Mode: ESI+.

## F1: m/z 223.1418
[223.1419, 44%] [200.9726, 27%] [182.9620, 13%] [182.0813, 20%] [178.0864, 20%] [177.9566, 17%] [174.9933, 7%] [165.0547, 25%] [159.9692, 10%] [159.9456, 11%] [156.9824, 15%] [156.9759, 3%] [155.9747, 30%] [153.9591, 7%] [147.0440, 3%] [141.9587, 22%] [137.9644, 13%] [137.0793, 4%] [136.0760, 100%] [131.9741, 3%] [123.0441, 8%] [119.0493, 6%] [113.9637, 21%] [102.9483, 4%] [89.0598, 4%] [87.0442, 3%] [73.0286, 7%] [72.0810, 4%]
Composition C10H20N2NaO2+; not identified further. Another ion of the same compound would help confirm this. Much of the strong signal is not assigned to this ion. Observed at 1.3 min.

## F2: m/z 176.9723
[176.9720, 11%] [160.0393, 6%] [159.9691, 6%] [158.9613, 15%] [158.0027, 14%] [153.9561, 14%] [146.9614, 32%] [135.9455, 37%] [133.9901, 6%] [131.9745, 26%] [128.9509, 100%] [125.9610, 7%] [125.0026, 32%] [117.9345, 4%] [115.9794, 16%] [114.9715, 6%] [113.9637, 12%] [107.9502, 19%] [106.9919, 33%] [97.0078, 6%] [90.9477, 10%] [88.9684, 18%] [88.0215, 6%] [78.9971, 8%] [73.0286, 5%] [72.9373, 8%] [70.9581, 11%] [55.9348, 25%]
Reads as inorganic or metal-containing ion. Confidence 0.80. Observed at 1.2 min.

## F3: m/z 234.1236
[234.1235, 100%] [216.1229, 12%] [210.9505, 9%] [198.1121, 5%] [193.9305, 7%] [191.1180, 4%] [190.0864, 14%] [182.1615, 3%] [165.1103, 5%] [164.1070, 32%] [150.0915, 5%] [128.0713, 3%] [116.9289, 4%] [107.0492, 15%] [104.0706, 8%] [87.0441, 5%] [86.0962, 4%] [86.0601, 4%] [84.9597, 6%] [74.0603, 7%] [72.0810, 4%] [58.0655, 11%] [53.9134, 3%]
Ion formula probably C12H16N3O2+. Confidence 0.53. Observed at 1.2 min.
Fragment ions: 58.0655 = C3H8N+ | 72.0810 = C4H10N+ | 74.0603 = C3H8NO+ | 86.0601 = C4H8NO+ | 86.0962 = C5H12N+ | 87.0441 = C4H7O2+ | 104.0706 = C4H10NO2+ | 107.0492 = C7H7O+ | 128.0713 = C6H10NO2+ | 150.0915 = C9H12NO+ (loss of C3H4N2O) | 164.1070 = C10H14NO+ (loss of C2H2N2O) | 190.0864 = C11H12NO2+ (loss of CH4N2) | 191.1180 = C11H15N2O+ (loss of HNCO) | 234.1235 = precursor

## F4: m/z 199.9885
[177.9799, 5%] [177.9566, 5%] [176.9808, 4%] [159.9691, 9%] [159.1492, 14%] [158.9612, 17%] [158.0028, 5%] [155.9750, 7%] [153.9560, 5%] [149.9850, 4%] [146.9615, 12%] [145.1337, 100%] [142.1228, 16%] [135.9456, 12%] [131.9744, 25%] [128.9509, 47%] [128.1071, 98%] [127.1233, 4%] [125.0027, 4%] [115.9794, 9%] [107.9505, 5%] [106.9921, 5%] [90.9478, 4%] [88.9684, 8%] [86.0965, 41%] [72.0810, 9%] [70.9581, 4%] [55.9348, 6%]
Reads as inorganic or metal-containing ion. Confidence 0.80. Observed at 1.4 min.

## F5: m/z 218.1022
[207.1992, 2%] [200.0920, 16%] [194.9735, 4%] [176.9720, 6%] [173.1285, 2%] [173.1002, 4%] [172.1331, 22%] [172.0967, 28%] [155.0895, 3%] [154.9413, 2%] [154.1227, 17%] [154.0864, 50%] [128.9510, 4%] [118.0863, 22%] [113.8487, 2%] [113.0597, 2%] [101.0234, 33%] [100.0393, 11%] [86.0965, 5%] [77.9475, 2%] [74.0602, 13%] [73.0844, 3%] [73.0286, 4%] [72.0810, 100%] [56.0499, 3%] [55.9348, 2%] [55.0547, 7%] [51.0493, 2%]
Likely 2-(3-carboxypropanoylamino)-3-methylbutanoic acid, CC(C)C(NC(=O)CCC(=O)O)C(=O)O (C9H15NO5, [M+H]+). Class: Carboxylic acids and derivatives. Confidence 0.71. Observed at 1.3 min.
Chance of each structure for C9H15NO5 [M+H]+: 2-(3-carboxypropanoylamino)-3-methylbutanoic acid, CC(C)C(NC(=O)CCC(=O)O)C(=O)O: 71% | not listed: 29%
Fragment ions: 55.0547 = C4H7+ | 72.0810 = C4H10N+ valine immonium | 73.0286 = C3H5O2+ | 74.0602 = C3H8NO+ | 86.0965 = C5H12N+ | 100.0393 = C4H6NO2+ | 101.0234 = C4H5O3+ (piece *C(=O)CCC(=O)O) | 118.0863 = C5H12NO2+ (piece *NC(C(=O)O)C(C)C) | 154.0864 = C8H12NO2+ (loss of CH2O2 + H2O) | 172.0967 = C8H14NO3+ (loss of CH2O2) | 200.0920 = C9H14NO4+ (loss of H2O)

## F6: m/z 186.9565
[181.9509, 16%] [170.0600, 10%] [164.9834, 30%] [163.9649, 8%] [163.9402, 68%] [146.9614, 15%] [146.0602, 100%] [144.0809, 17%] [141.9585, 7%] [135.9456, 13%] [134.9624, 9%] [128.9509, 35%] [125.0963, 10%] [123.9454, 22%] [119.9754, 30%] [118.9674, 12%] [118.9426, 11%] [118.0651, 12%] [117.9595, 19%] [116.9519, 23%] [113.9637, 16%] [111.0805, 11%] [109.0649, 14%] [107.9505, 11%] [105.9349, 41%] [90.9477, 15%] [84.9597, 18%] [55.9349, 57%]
Reads as inorganic or metal-containing ion. Confidence 0.80. Observed at 1.2 min.

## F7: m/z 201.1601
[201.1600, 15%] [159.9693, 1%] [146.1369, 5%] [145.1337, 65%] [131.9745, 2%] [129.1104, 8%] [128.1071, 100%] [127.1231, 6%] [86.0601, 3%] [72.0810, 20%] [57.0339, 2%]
[M+H]+ of C10H20N2O2; best candidate, uncertain: N-[4-(propanoylamino)butyl]propanamide, CCC(=O)NCCCCNC(=O)CC. Class: Carboxylic acids and derivatives. Confidence 0.63. Observed at 1.3 min.
Chance of each structure for C10H20N2O2 [M+H]+: N-[4-(propanoylamino)butyl]propanamide, CCC(=O)NCCCCNC(=O)CC: 63% | not listed: 37%
Fragment ions: 72.0810 = C4H10N+ | 127.1231 = C7H15N2+ (loss of C3H6O2) | 128.1071 = C7H14NO+ (loss of C3H7NO) | 145.1337 = C7H17N2O+ (loss of C3H4O) | 201.1600 = precursor

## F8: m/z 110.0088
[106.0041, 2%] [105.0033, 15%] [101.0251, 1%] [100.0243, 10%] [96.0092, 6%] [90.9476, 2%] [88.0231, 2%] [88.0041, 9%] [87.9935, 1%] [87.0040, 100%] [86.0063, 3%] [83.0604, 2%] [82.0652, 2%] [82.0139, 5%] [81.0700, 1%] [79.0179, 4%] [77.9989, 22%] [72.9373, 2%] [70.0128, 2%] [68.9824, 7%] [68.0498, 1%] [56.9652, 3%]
Probably not a sample metabolite as such: magnesium adduct ion, MgC3H4NO2+. Confidence 0.94. Observed at 1.3 min.

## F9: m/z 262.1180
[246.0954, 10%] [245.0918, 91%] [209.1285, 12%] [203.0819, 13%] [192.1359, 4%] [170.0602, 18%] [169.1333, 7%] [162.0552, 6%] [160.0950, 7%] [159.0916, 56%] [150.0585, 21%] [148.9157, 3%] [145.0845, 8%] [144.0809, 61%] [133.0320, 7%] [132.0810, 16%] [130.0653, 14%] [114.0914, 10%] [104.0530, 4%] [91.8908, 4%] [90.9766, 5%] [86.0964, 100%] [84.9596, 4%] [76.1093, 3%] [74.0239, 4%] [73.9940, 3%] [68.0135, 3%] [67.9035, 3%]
Likely Trp-gly, NC(Cc1c[nH]c2ccccc12)C(=O)NCC(=O)O or a close isomer (C13H15N3O3, [M+H]+). Class: Carboxylic acids and derivatives. Confidence 0.74. Observed at 1.3 min.
Chance of each structure for C13H15N3O3 [M+H]+: Trp-gly, NC(Cc1c[nH]c2ccccc12)C(=O)NCC(=O)O: 74% | not listed: 26%
Fragment ions: 74.0239 = C2H4NO2+ | 86.0964 = C5H12N+ | 114.0914 = C6H12NO+ | 130.0653 = C9H8N+ | 132.0810 = C9H10N+ | 144.0809 = C10H10N+ | 159.0916 = C10H11N2+ | 162.0552 = C9H8NO2+ | 170.0602 = C11H8NO+ (loss of C2H8N2O2) | 203.0819 = C11H11N2O2+ (loss of C2H5NO) | 245.0918 = C13H13N2O3+ (loss of NH3)

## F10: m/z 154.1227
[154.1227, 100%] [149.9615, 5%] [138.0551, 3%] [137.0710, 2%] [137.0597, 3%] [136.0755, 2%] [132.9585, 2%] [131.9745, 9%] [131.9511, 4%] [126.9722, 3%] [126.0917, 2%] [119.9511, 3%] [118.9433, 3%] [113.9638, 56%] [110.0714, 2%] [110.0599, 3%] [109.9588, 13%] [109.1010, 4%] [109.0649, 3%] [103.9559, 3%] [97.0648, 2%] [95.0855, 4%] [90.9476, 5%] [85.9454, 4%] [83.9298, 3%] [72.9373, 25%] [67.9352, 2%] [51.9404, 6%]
Ion formula probably C9H16NO+. A better scan would help confirm this. Observed at 1.1 min.

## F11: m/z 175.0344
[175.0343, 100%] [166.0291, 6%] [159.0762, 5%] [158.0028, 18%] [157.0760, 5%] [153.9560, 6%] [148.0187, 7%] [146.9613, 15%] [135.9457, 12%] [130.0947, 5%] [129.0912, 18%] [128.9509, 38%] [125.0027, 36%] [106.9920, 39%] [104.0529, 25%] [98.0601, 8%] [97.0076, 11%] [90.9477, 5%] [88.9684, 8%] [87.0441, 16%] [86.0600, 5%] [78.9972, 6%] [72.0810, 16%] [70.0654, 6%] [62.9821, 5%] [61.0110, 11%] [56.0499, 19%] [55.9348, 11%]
No annotation. Observed at 1.1 min.

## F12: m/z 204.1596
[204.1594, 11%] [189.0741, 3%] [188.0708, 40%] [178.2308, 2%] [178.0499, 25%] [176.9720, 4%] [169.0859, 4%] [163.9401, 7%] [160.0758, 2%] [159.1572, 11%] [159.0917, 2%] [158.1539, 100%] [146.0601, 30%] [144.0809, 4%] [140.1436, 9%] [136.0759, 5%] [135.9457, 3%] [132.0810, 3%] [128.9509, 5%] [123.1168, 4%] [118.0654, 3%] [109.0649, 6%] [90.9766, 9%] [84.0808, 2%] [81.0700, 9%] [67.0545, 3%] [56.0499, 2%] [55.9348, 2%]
Likely formula C10H21NO3 ([M+H]+, ion C10H22NO3+). Observed at 1.3 min.

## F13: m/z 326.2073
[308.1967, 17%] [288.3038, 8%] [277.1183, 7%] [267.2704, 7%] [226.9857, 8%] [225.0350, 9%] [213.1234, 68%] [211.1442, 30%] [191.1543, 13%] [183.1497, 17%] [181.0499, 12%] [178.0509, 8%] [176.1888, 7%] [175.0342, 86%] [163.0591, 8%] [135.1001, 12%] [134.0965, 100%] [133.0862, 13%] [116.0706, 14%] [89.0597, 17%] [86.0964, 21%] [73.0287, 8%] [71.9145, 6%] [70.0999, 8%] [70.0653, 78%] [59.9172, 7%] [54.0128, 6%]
[M+H]+ of C16H27N3O4; a weak lead is Ile-Pro-Pro, CCC(C)C(N)C(=O)N1CCCC1C(=O)N1CCCC1C(=O)O or something close to it. Confidence 0.51. Observed at 1.2 min.
Chance of each structure for C16H27N3O4 [M+H]+: Ile-Pro-Pro, CCC(C)C(N)C(=O)N1CCCC1C(=O)N1CCCC1C(=O)O: 35% | Leu-Pro-Pro, CC(C)CC(N)C(=O)N1CCCC1C(=O)N1CCCC1C(=O)O: 30% | not listed: 35%
Fragment ions: 70.0653 = C4H8N+ | 73.0287 = C3H5O2+ | 86.0964 = C5H12N+ | 116.0706 = C5H10NO2+ | 134.0965 = C9H12N+ | 178.0509 = C9H8NO3+ | 181.0499 = C9H9O4+ | 183.1497 = C10H19N2O+ | 191.1543 = C12H19N2+ | 211.1442 = C11H19N2O2+ | 213.1234 = C10H17N2O3+ | 308.1967 = C16H26N3O3+ (loss of H2O)

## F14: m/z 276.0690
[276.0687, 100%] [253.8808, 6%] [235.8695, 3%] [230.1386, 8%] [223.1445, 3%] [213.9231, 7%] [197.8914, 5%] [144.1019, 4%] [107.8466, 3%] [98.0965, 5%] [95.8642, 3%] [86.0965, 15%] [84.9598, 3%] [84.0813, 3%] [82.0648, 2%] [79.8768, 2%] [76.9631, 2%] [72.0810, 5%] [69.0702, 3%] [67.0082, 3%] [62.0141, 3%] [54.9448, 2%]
Small ions: 82.0648 C5H8N+, 72.0810 C4H10N+, 69.0702 C5H9+. Observed at 1.4 min.

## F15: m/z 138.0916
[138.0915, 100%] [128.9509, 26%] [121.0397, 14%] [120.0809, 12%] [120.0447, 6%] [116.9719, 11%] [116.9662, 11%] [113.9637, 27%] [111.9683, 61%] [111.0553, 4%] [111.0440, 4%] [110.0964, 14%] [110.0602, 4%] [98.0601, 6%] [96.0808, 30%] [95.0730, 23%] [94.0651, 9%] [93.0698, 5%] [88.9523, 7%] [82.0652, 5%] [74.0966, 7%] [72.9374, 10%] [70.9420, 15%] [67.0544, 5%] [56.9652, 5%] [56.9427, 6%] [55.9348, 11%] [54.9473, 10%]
Composition C8H12NO+; not identified further. A better scan would help confirm this. Observed at 1.3 min.

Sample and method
Species: Homo sapiens
Acquired on: Q Exactive
Study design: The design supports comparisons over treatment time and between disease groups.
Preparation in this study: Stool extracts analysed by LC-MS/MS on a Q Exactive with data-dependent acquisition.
Sample metadata: clinical group: ulcerative colitis; time: week 6; material: feces
Title: Untargeted Metabolomics Samples UCSD
Tags: untargeted metabolomics, LCMS
Repository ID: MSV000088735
